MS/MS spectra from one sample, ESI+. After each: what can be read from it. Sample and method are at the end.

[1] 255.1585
m/z 233.1301 abundance 32 | m/z 224.1279 abundance 44 | m/z 223.1204 abundance 27 | m/z 199.1002 abundance 21 | m/z 196.1416 abundance 160 |
m/z 195.1382 abundance 1000 ann C12H19O2+ | m/z 195.1136 abundance 31 | m/z 193.1592 abundance 48 ann C13H21O+ | m/z 191.1432 abundance 44 ann C13H19O+ | m/z 175.1507 abundance 24 |
m/z 173.1339 abundance 29 | m/z 167.1432 abundance 79 ann C11H19O+ | m/z 153.0930 abundance 27 | m/z 151.1480 abundance 108 ann C11H19+ | m/z 149.1326 abundance 110 ann C11H17+ |
m/z 139.0756 abundance 113 ann C8H11O2+ | m/z 137.0962 abundance 73 ann C9H13O+ | m/z 135.1184 abundance 23 | m/z 135.0805 abundance 38 | m/z 125.0964 abundance 56 ann C8H13O+ |
m/z 123.1171 abundance 35 | m/z 123.0820 abundance 21 | m/z 111.0804 abundance 31 | m/z 109.1012 abundance 172 ann C8H13+ | m/z 107.0855 abundance 36 |
m/z 105.0709 abundance 20 | m/z 95.0855 abundance 76 ann C7H11+ | m/z 93.0706 abundance 23 | m/z 83.0856 abundance 35 | m/z 81.0700 abundance 34 |
m/z 69.0707 abundance 23 | m/z 57.0703 abundance 95 ann C4H9+ | m/z 56.9655 abundance 23
C14H23O4+; most likely C14H22O4 as [M+H]+. No structure assigned. Observed at 4.3 min.

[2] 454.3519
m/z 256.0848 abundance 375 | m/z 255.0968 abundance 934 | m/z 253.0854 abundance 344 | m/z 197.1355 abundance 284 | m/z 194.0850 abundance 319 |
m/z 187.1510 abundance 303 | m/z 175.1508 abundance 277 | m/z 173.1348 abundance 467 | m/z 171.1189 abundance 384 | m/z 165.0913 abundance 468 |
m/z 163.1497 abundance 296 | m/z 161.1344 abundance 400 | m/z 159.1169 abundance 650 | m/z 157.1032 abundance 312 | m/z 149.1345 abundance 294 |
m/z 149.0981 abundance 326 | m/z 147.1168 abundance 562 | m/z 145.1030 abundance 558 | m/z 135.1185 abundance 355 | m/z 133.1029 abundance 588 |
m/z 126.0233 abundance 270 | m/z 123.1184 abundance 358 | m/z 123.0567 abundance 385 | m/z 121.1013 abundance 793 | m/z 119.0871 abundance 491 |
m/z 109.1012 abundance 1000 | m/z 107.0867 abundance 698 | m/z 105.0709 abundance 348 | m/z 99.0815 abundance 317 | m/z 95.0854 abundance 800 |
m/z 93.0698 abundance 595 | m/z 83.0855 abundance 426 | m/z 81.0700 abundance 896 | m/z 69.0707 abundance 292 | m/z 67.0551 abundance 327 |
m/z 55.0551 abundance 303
C26H48NO5+; most likely C26H44O5 as [M+NH4]+. No structure assigned. Observed at 4.2 min.

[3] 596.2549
m/z 482.2932 abundance 82 ann C22H44NO10+ | m/z 480.2773 abundance 83 ann C22H42NO10+ | m/z 465.2860 abundance 152 | m/z 464.2827 abundance 825 ann C22H42NO9+ | m/z 463.2705 abundance 238 |
m/z 462.2672 abundance 794 ann C22H40NO9+ | m/z 339.2678 abundance 119 ann C24H35O+ | m/z 338.2553 abundance 171 | m/z 337.2518 abundance 569 ann C24H33O+ | m/z 321.2564 abundance 70 ann C24H33+ |
m/z 320.2446 abundance 86 | m/z 319.2414 abundance 295 ann C24H31+ | m/z 229.1587 abundance 69 ann C16H21O+ | m/z 227.1784 abundance 115 ann C17H23+ | m/z 227.1430 abundance 241 ann C16H19O+ |
m/z 215.1792 abundance 125 ann C16H23+ | m/z 213.1638 abundance 149 ann C16H21+ | m/z 211.1484 abundance 82 ann C16H19+ | m/z 209.1325 abundance 264 ann C16H17+ | m/z 208.0638 abundance 311 ann C7H14NO4S+ |
m/z 201.1638 abundance 154 ann C15H21+ | m/z 199.1482 abundance 160 ann C15H19+ | m/z 185.1323 abundance 91 ann C14H17+ | m/z 175.1480 abundance 86 ann C13H19+ | m/z 161.1322 abundance 103 ann C12H17+ |
m/z 159.1168 abundance 121 ann C12H15+ | m/z 147.1169 abundance 92 ann C11H15+ | m/z 145.1013 abundance 71 ann C11H13+ | m/z 135.1169 abundance 75 ann C10H15+ | m/z 133.1013 abundance 73 ann C10H13+ |
m/z 126.0220 abundance 1000 ann C2H8NO3S+ | m/z 121.1011 abundance 73 ann C9H13+ | m/z 119.0856 abundance 65 ann C9H11+ | m/z 107.0855 abundance 91 ann C8H11+ | m/z 95.0854 abundance 73 ann C7H11+ |
m/z 81.0700 abundance 68 ann C6H9+
Tentatively 3-Sulfocholyltaurine, CC(CCC(=O)NCCS(=O)(=O)O)C1CCC2C3C(O)CC4CC(OS(=O)(=O)O)CCC4(C)C3CC(O)C12C or a related isomer (C26H45NO10S2, [M+H]+). Observed at 4.2 min.
Structure candidates for C26H45NO10S2 [M+H]+, most likely first: 3-Sulfocholyltaurine, CC(CCC(=O)NCCS(=O)(=O)O)C1CCC2C3C(O)CC4CC(OS(=O)(=O)O)CCC4(C)C3CC(O)C12C (18%) | CC(CCC(=O)NCCS(=O)(=O)O)C1CCC2C3C(OS(=O)(=O)O)CC4CC(O)CCC4(C)C3CC(O)C12C (9%) | CC(CCC(=O)NCCS(=O)(=O)O)C1CCC2C3C(OS(=O)(=O)O)C(O)C4CC(O)CCC4(C)C3CCC12C (5%) | not listed (68%)

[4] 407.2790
m/z 389.2681 abundance 179 ann C24H37O4+ | m/z 373.2734 abundance 258 | m/z 372.2613 abundance 113 | m/z 371.2578 abundance 367 ann C24H35O3+ | m/z 355.2628 abundance 1000 |
m/z 354.2505 abundance 223 | m/z 353.2471 abundance 747 ann C24H33O2+ | m/z 343.2622 abundance 125 ann C23H35O2+ | m/z 337.2518 abundance 182 | m/z 335.2363 abundance 306 ann C24H31O+ |
m/z 213.1637 abundance 148 ann C16H21+ | m/z 211.1482 abundance 108 ann C16H19+ | m/z 199.1483 abundance 165 ann C15H19+ | m/z 197.1328 abundance 100 ann C15H17+ | m/z 185.1326 abundance 130 ann C14H17+ |
m/z 177.1273 abundance 97 ann C12H17O+ | m/z 175.1118 abundance 110 ann C12H15O+ | m/z 173.1325 abundance 177 ann C13H17+ | m/z 161.1323 abundance 281 ann C12H17+ | m/z 159.1167 abundance 500 ann C12H15+ |
m/z 157.1011 abundance 203 ann C12H13+ | m/z 149.1326 abundance 128 ann C11H17+ | m/z 147.1169 abundance 302 ann C11H15+ | m/z 145.1012 abundance 189 ann C11H13+ | m/z 135.1169 abundance 276 ann C10H15+ |
m/z 133.1012 abundance 177 ann C10H13+ | m/z 131.0856 abundance 125 ann C10H11+ | m/z 121.1012 abundance 164 ann C9H13+ | m/z 119.0855 abundance 148 ann C9H11+ | m/z 109.1012 abundance 186 ann C8H13+ |
m/z 107.0855 abundance 180 ann C8H11+ | m/z 105.0699 abundance 180 ann C8H9+ | m/z 101.0597 abundance 91 ann C5H9O2+ | m/z 95.0854 abundance 274 ann C7H11+ | m/z 93.0698 abundance 127 ann C7H9+ |
m/z 81.0700 abundance 259 ann C6H9+
Ion formula C24H39O5+; adduct and structure open. Likely class: Steroids and steroid derivatives. Observed at 4.2 min.

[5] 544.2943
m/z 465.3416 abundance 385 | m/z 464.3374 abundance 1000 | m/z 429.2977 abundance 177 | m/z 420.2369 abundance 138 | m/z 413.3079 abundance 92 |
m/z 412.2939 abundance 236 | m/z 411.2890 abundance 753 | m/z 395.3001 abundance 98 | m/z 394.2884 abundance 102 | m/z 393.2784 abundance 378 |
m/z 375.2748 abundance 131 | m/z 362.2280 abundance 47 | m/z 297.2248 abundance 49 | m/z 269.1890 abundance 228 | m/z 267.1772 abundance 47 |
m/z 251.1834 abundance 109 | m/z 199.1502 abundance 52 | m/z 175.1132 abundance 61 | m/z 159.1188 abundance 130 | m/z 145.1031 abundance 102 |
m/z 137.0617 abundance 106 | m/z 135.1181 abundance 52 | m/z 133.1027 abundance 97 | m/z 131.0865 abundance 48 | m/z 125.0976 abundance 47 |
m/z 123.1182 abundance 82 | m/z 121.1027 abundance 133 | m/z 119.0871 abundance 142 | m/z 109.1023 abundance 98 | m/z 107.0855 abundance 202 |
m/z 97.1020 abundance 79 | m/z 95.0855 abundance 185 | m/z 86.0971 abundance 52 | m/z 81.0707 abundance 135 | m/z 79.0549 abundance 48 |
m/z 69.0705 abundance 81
Ion formula C27H46NO8S+; adduct and structure open. A better scan would help confirm this. Observed at 4.2 min.

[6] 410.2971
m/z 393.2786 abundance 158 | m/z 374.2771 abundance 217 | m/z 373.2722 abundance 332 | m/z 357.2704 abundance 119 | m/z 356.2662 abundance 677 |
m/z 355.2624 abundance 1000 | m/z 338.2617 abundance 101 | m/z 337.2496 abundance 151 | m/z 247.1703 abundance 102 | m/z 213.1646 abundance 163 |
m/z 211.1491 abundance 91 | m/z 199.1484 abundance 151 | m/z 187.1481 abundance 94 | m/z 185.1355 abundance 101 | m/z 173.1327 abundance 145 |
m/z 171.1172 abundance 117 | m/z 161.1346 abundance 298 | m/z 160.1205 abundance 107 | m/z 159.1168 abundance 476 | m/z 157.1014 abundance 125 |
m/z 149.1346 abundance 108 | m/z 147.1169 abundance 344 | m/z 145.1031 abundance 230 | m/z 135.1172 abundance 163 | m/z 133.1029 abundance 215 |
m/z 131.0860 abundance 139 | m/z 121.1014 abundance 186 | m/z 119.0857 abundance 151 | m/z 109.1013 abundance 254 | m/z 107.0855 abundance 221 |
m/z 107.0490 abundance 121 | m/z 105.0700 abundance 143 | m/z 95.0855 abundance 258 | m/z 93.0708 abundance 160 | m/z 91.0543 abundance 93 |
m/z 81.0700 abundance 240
Likely Muricholic acid, CC(CCC(=O)O)C1CCC2C3C(O)C(O)C4CC(O)CCC4(C)C3CCC12C or a close isomer (C24H40O5, [M+H]+). What was isolated is the M+1 isotope of that ion. Observed at 4.3 min.

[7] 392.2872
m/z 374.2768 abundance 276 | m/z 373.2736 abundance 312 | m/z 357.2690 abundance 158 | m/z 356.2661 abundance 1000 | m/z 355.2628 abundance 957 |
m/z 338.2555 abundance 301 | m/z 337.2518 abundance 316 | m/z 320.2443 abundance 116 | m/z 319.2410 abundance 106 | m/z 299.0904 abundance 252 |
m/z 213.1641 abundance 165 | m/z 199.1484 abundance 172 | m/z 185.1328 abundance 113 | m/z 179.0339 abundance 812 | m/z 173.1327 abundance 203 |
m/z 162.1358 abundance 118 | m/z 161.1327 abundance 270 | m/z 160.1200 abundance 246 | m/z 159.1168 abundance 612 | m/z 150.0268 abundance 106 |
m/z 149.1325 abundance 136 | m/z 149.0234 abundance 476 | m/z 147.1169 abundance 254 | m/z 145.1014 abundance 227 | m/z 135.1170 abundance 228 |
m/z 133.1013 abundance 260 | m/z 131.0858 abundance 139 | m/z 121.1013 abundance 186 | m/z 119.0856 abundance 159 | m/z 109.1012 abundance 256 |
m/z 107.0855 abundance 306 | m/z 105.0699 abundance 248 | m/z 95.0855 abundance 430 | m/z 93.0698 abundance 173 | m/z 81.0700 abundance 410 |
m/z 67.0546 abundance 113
C24H39O4+; most likely C24H38O4 as [M+H]+. No structure assigned. What was isolated is the M+1 isotope of that ion. Observed at 4.2 min.

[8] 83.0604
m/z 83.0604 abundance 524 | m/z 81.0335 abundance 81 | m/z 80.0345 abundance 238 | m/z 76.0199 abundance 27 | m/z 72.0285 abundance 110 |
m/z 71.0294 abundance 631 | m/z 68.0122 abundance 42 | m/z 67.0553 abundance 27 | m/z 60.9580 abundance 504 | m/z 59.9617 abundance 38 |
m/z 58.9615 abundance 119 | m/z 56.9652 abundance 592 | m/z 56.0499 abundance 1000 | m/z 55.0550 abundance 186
Ion formula C4H7N2+; adduct and structure open. A better scan would help confirm this. Some main peaks are unassigned, so the spectrum may be mixed. Observed at 4.2 min.

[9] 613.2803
m/z 516.3016 abundance 53 ann C26H46NO7S+ | m/z 499.2921 abundance 58 | m/z 498.2885 abundance 165 ann C23H48NO6S2+ | m/z 481.2820 abundance 108 | m/z 480.2777 abundance 310 |
m/z 464.2690 abundance 72 | m/z 463.2708 abundance 305 | m/z 462.2673 abundance 1000 | m/z 446.2084 abundance 41 | m/z 338.2552 abundance 149 |
m/z 337.2519 abundance 507 | m/z 320.2451 abundance 83 | m/z 319.2413 abundance 244 | m/z 295.2464 abundance 30 | m/z 241.1947 abundance 53 ann C18H25+ |
m/z 229.1596 abundance 30 | m/z 227.1830 abundance 81 ann C14H27S+ | m/z 227.1433 abundance 168 ann C16H19O+ | m/z 225.1672 abundance 36 | m/z 213.1638 abundance 84 ann C16H21+ |
m/z 211.1484 abundance 42 ann C16H19+ | m/z 210.1360 abundance 29 | m/z 209.1326 abundance 178 | m/z 208.0640 abundance 164 ann C7H14NO4S+ | m/z 199.1484 abundance 65 ann C15H19+ |
m/z 185.1329 abundance 39 | m/z 180.1021 abundance 31 | m/z 159.1190 abundance 67 | m/z 157.1012 abundance 31 | m/z 147.1188 abundance 33 |
m/z 145.1014 abundance 36 | m/z 135.1170 abundance 29 | m/z 126.0221 abundance 399 ann C2H8NO3S+ | m/z 107.0867 abundance 50 ann C8H11+ | m/z 95.0855 abundance 30 |
m/z 81.0700 abundance 32
Tentatively 3-Sulfocholyltaurine, CC(CCC(=O)NCCS(=O)(=O)O)C1CCC2C3C(O)CC4CC(OS(=O)(=O)O)CCC4(C)C3CC(O)C12C or a related isomer (C26H45NO10S2, [M+NH4]+). Observed at 4.4 min.
Structure candidates for C26H45NO10S2 [M+NH4]+, most likely first: 3-Sulfocholyltaurine, CC(CCC(=O)NCCS(=O)(=O)O)C1CCC2C3C(O)CC4CC(OS(=O)(=O)O)CCC4(C)C3CC(O)C12C (28%) | CC(CCC(=O)NCCS(=O)(=O)O)C1CCC2C3C(OS(=O)(=O)O)CC4CC(O)CCC4(C)C3CC(O)C12C (14%) | CC(CCC(=O)NCCS(=O)(=O)O)C1CCC2C3C(O)CC4CC(O)CCC4(C)C3CC(OS(=O)(=O)O)C12C (in silico) (3%) | not listed (55%)

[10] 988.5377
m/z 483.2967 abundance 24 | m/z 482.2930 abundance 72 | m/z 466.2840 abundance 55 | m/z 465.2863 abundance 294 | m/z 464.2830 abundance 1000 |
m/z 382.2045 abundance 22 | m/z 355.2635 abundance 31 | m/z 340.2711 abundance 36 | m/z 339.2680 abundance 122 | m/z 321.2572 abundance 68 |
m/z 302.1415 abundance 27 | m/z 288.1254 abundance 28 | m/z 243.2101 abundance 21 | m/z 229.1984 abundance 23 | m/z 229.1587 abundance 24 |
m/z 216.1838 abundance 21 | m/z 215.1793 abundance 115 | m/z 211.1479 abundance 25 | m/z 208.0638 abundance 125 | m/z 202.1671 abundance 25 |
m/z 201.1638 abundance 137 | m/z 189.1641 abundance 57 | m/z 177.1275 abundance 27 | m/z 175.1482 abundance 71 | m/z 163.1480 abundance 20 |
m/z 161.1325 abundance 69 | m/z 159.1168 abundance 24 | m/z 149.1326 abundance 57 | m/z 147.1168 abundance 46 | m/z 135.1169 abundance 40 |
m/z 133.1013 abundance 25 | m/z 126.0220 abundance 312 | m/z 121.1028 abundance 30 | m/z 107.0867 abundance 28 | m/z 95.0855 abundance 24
Fragments with one fitting formula: 161.1325 C12H17+, 149.1326 C11H17+. Formula: undetermined. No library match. Observed at 4.2 min.

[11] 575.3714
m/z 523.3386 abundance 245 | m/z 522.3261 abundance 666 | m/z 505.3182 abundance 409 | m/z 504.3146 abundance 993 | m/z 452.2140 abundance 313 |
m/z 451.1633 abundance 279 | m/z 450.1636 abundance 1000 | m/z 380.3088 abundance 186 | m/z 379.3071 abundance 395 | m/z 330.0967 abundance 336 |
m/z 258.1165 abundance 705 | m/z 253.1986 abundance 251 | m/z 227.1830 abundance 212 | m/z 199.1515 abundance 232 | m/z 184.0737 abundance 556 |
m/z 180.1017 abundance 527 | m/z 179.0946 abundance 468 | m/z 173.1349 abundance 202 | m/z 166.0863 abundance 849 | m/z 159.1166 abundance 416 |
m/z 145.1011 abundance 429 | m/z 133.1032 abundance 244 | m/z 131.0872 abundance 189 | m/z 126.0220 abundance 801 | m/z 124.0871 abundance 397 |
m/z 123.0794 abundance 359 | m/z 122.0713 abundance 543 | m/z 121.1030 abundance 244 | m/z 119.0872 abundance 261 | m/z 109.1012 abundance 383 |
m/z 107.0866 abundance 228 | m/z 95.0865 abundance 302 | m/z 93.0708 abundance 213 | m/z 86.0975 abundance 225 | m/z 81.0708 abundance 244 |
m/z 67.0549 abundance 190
Fragments with one fitting formula: 159.1166 C12H15+, 145.1011 C11H13+, 109.1012 C8H13+, 107.0866 C8H11+, 95.0865 C7H11+, 93.0708 C7H9+, 86.0975 C5H12N+, 81.0708 C6H9+, 67.0549 C5H7+. Formula: undetermined. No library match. Observed at 4.2 min.

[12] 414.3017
m/z 397.3120 abundance 511 | m/z 379.3015 abundance 224 | m/z 373.2738 abundance 475 ann C24H37O3+ | m/z 356.2659 abundance 226 | m/z 355.2629 abundance 1000 ann C24H35O2+ |
m/z 337.2519 abundance 291 ann C24H33O+ | m/z 255.2106 abundance 210 ann C19H27+ | m/z 253.1947 abundance 201 ann C19H25+ | m/z 230.1205 abundance 335 | m/z 213.1674 abundance 313 |
m/z 211.1483 abundance 185 ann C16H19+ | m/z 199.1486 abundance 269 ann C15H19+ | m/z 187.1485 abundance 205 ann C14H19+ | m/z 185.1325 abundance 268 ann C14H17+ | m/z 173.1325 abundance 347 ann C13H17+ |
m/z 171.1192 abundance 205 | m/z 161.1323 abundance 505 ann C12H17+ | m/z 159.1168 abundance 827 ann C12H15+ | m/z 157.1010 abundance 251 ann C12H13+ | m/z 149.1324 abundance 210 ann C11H17+ |
m/z 147.1168 abundance 515 ann C11H15+ | m/z 145.1013 abundance 420 ann C11H13+ | m/z 135.1170 abundance 359 ann C10H15+ | m/z 133.1014 abundance 478 ann C10H13+ | m/z 131.0857 abundance 278 ann C10H11+ |
m/z 123.1169 abundance 194 ann C9H15+ | m/z 123.0820 abundance 185 | m/z 121.1014 abundance 440 ann C9H13+ | m/z 119.0857 abundance 441 ann C9H11+ | m/z 109.1013 abundance 527 ann C8H13+ |
m/z 107.0855 abundance 520 ann C8H11+ | m/z 105.0699 abundance 336 ann C8H9+ | m/z 99.0804 abundance 337 ann C6H11O+ | m/z 95.0855 abundance 583 ann C7H11+ | m/z 93.0699 abundance 299 ann C7H9+ |
m/z 81.0700 abundance 609 ann C6H9+
Tentatively Glycoursodeoxycholic acid, CC(CCC(=O)NCC(=O)O)C1CCC2C3C(O)CC4CC(O)CCC4(C)C3CCC12C or a related isomer (C26H43NO5, [M+H-2H2O]+). Observed at 4.2 min.
Structure candidates, most likely first: Glycoursodeoxycholic acid, CC(CCC(=O)NCC(=O)O)C1CCC2C3C(O)CC4CC(O)CCC4(C)C3CCC12C as [M+H-2H2O]+ (20%) | Glycohyodeoxycholic acid, CC(CCC(=O)NCC(=O)O)C1CCC2C3CC(O)C4CC(O)CCC4(C)C3CCC12C as [M+H-2H2O]+ (8%) | CC(CCC(=O)O)C1CCC2C3C(O)CC4CC(OC(=O)CN)CCC4(C)C3CCC12C as [M+H-2H2O]+ (7%) | CC(CCC(=O)NCC(=O)O)C1CCC2C3CC=C4CC(O)CCC4(C)C3CCC12C as [M+H-H2O]+ (4%) | not listed (61%)

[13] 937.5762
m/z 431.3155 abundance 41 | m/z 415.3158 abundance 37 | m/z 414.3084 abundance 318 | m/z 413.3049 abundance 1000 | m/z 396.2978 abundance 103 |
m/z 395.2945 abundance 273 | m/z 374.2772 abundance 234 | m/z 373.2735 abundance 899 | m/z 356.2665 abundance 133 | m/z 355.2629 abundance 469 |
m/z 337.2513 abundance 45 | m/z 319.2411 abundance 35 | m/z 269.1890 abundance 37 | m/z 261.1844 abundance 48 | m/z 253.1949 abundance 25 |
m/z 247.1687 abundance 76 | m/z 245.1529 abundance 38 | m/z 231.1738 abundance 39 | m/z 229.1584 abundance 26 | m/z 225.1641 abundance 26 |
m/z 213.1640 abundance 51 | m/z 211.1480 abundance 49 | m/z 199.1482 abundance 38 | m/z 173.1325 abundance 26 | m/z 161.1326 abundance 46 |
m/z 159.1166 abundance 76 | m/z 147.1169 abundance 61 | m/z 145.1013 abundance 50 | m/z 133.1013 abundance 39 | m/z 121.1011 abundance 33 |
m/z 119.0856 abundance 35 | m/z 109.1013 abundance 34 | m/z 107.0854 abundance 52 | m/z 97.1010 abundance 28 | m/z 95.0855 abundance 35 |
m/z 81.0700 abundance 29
Fragments with one fitting formula: 159.1166 C12H15+, 147.1169 C11H15+, 107.0854 C8H11+. Formula: undetermined. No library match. Observed at 4.4 min.

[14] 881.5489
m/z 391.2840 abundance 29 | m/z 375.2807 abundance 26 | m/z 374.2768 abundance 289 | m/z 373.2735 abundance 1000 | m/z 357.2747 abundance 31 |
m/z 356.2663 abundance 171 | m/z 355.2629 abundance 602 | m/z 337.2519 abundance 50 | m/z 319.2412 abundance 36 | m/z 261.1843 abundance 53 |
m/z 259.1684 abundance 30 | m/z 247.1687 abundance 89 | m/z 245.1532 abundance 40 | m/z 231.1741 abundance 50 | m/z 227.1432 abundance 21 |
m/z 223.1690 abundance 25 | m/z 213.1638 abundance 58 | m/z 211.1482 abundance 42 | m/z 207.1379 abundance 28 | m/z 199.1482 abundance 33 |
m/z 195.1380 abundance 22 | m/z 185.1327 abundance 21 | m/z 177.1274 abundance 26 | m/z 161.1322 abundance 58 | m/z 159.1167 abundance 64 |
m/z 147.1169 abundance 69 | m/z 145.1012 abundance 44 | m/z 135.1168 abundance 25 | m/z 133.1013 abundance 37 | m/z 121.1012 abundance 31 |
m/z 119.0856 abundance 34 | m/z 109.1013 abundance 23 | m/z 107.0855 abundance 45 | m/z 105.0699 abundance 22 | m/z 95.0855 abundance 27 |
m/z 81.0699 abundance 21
Fragments with one fitting formula: 161.1322 C12H17+, 159.1167 C12H15+, 147.1169 C11H15+. Formula: undetermined. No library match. Observed at 4.3 min.

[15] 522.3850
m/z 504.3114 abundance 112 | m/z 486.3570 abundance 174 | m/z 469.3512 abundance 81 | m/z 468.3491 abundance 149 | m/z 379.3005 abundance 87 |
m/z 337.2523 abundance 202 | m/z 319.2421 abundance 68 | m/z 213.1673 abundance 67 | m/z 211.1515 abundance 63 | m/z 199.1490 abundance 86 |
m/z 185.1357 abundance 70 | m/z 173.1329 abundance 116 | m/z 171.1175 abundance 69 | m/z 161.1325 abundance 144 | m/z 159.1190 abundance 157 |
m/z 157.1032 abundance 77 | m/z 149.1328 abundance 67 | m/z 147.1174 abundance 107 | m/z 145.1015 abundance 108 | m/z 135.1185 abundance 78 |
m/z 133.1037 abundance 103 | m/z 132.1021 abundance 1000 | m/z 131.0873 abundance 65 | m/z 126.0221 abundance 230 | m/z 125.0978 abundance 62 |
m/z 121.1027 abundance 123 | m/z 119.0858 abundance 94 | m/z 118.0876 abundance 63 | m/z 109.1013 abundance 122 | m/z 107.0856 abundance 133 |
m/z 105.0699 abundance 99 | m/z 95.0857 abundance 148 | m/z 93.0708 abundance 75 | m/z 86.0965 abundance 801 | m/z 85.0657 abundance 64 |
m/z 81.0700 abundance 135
Fragments with one fitting formula: 173.1329 C13H17+, 171.1175 C13H15+, 161.1325 C12H17+, 149.1328 C11H17+, 147.1174 C11H15+, 145.1015 C11H13+, 119.0858 C9H11+, 109.1013 C8H13+, 107.0856 C8H11+, 105.0699 C8H9+, 95.0857 C7H11+, 93.0708 C7H9+, 86.0965 C5H12N+, 85.0657 C5H9O+, 81.0700 C6H9+. Formula: undetermined. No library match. Observed at 4.2 min.

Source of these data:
Source: Mus musculus
MS platform: Q-Exactive
Preparation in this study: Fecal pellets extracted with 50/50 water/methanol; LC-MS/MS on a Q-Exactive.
Medium: high-fat diet
Dose: 8 weeks
Extract: 50/50 water/methanol
Time: collection 4
Cage: 2
Material: feces
Setting: In chamber
Genotype: LDLR knockout
Treatment: intermittent hypoxia (IHH)
Latitude and longitude as deposited: 32.84 N, 117.26 W
Dataset: Mouse Fecal Metabolites
Accession: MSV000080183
